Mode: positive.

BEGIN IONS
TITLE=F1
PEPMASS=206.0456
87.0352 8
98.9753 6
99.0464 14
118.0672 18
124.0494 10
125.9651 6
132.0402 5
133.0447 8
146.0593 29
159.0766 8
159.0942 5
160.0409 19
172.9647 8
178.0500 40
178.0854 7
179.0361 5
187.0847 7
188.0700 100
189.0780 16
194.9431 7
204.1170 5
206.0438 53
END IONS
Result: Best ion formula, uncertain: C10H8NO4+. This scan alone may not settle the call. Much of the strong signal is not assigned to this ion. Retention 2.3 min.

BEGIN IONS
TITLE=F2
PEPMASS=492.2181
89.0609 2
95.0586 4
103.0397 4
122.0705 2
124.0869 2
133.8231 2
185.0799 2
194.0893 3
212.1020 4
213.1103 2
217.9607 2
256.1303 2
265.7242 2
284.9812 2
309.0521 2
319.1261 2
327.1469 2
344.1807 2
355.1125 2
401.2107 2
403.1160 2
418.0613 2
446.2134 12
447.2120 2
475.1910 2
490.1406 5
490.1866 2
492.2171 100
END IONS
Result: Mass differences fit NH3 to 475.1910, CH2O2 to 446.2134. By mass alone: 122.0705 C6H8N3+, 103.0397 C4H7O3+. No confident formula. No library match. Retention 2.4 min.

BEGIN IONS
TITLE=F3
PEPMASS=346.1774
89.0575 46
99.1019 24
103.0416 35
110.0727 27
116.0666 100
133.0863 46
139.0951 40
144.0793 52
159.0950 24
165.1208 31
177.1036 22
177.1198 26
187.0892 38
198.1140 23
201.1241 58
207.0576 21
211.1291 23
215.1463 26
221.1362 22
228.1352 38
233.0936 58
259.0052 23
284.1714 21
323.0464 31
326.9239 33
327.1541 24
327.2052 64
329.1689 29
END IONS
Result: The ion is C18H24N3O4+. This scan alone may not settle the call. Retention 2.6 min.

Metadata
Organism or sample type: Homo sapiens
MS platform: maXis impact HD
Material: stool (fecal swab)
Extract: 90% ethanol-water
Method: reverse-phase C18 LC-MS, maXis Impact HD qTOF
Project: American Gut Phase 1 - Metabolomics
Keywords: human, stool, fecal, metabolome
